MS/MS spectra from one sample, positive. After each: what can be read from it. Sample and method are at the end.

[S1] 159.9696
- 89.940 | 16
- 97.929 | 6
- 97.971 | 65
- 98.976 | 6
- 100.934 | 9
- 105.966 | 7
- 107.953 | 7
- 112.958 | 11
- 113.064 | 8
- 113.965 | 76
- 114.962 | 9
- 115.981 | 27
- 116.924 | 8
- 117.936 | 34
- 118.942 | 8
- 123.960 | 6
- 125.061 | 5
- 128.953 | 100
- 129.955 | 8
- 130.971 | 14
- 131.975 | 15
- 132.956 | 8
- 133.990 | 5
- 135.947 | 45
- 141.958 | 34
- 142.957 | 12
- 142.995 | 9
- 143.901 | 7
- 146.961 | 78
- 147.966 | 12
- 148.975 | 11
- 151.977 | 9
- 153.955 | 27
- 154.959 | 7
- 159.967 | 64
Reads as inorganic or metal-containing ion. RT 14.3 min.

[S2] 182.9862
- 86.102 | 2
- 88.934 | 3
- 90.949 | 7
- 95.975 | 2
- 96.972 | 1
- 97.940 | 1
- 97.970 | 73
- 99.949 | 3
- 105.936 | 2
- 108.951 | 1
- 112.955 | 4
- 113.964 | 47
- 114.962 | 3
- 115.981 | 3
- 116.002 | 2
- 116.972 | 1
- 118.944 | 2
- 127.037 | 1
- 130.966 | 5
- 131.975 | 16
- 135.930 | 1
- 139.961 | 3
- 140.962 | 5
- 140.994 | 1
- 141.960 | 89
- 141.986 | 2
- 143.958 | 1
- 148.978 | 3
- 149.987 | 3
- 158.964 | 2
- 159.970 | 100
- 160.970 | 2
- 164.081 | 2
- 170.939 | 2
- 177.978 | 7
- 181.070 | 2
Reads as inorganic or metal-containing ion. RT 14.3 min.

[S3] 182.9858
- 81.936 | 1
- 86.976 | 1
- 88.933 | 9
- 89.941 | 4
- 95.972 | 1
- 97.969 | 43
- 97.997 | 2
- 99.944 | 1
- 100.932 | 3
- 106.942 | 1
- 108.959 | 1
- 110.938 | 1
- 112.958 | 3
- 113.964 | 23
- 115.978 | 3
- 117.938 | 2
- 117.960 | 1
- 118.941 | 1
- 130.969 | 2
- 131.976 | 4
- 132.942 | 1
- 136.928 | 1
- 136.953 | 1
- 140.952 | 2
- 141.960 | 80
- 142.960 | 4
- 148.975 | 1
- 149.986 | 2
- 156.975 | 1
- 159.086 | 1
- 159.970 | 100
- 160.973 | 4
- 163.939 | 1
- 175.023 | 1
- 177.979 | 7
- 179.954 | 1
Reads as inorganic or metal-containing ion. RT 14.3 min.

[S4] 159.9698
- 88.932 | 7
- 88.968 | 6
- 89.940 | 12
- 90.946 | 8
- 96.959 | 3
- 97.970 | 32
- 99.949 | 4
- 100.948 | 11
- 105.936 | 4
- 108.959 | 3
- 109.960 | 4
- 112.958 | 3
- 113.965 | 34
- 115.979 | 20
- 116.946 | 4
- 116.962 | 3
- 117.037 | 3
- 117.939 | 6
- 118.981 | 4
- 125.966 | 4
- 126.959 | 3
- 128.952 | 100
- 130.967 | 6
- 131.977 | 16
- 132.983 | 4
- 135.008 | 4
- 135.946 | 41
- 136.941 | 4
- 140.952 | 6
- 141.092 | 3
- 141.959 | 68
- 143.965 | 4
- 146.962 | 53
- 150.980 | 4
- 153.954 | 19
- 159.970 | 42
Reads as inorganic or metal-containing ion. RT 14.3 min.

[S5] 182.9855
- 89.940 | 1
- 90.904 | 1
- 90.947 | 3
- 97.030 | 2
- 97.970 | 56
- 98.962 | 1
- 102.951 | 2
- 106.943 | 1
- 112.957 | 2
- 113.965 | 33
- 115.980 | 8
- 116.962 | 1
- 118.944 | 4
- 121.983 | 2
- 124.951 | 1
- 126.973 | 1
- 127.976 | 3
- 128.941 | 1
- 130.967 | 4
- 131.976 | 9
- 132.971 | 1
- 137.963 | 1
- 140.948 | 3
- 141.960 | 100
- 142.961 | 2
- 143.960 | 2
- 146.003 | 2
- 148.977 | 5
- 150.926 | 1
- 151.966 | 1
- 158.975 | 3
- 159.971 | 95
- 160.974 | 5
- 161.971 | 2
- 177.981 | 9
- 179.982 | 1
Reads as inorganic or metal-containing ion. RT 14.3 min.

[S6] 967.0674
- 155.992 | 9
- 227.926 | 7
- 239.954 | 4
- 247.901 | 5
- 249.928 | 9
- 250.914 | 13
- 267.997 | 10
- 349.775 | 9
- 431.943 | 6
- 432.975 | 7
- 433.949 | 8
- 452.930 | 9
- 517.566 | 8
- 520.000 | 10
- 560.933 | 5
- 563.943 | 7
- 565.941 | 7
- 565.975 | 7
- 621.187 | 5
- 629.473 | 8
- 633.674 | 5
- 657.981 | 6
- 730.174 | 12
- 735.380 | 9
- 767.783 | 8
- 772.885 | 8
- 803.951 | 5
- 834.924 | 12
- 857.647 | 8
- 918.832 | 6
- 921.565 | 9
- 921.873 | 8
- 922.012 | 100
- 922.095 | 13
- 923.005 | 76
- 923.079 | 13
Neutral losses: CO2 to 923.079, C2H7N to 922.012. RT 14.3 min.

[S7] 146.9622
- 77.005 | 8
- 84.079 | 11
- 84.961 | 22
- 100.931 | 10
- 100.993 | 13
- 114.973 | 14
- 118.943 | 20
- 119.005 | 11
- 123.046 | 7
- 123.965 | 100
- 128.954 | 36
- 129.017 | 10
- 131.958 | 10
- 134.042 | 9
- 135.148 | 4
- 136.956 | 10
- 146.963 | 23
Reads as inorganic or metal-containing ion. RT 14.4 min.

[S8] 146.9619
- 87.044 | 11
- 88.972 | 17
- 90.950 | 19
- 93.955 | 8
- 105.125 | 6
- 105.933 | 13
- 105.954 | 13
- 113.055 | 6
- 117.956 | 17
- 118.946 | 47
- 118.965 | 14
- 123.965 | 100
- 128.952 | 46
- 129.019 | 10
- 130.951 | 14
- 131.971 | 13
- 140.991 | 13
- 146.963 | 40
Reads as inorganic or metal-containing ion. RT 14.4 min.

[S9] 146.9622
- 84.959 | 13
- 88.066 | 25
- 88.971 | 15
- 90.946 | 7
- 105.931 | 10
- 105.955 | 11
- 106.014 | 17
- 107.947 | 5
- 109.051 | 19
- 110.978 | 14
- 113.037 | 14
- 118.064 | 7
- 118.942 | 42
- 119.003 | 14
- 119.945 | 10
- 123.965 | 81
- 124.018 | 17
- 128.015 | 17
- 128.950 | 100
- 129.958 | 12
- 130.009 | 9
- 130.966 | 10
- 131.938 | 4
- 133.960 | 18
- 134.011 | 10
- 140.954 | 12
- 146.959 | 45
Reads as inorganic or metal-containing ion. RT 14.4 min.

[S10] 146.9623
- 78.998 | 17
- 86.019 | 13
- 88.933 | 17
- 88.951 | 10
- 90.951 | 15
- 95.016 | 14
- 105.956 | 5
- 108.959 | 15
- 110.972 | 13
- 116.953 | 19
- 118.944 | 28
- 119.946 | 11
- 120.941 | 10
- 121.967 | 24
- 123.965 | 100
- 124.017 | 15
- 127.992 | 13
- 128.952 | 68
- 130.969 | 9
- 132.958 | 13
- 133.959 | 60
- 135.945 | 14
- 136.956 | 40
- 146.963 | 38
Reads as inorganic or metal-containing ion. RT 14.5 min.

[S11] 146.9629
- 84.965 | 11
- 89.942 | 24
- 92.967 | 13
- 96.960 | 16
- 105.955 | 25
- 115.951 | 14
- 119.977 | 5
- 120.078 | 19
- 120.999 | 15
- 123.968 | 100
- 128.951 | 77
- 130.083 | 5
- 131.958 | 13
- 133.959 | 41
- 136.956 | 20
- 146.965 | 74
Reads as inorganic or metal-containing ion. RT 14.5 min.

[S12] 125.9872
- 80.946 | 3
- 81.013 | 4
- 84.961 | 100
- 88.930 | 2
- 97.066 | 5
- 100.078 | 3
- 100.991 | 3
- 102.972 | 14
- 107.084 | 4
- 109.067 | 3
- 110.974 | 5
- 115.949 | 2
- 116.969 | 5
Reads as inorganic or metal-containing ion. RT 14.5 min.

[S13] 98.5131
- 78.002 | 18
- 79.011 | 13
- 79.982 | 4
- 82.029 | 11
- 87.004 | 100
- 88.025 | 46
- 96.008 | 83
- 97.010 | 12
Unknown. RT 14.5 min.

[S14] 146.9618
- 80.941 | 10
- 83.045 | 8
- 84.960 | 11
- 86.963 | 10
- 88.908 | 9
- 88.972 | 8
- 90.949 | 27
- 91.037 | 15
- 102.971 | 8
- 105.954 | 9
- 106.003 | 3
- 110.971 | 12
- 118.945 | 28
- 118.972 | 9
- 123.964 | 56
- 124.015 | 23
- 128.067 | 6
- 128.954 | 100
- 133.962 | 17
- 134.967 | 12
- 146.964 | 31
Reads as inorganic or metal-containing ion. RT 14.5 min.

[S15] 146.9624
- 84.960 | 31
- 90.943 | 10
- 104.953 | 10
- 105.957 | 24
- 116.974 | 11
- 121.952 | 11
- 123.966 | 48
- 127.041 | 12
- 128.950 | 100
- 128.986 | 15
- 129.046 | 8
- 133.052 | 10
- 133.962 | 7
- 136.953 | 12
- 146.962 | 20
Reads as inorganic or metal-containing ion. RT 14.6 min.

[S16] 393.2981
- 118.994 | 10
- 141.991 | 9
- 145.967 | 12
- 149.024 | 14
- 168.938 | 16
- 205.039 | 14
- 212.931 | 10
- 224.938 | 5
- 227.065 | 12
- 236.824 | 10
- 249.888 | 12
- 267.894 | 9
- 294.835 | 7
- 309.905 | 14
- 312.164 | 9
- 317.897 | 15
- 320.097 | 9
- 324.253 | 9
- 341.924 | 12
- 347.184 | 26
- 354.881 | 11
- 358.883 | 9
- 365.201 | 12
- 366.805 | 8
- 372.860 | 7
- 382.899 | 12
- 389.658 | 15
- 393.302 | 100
Ion formula probably C22H42NaO4+. This ion alone may not settle the call. Some main peaks are unassigned, so the spectrum may be mixed. RT 14.6 min.

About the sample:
Sample origin: Mus musculus
MS platform: maXis 4G
Preparation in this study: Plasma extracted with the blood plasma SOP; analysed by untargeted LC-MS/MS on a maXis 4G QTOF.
Sample: group: germ-free mouse
Dataset: Nobel twin study blood plasma
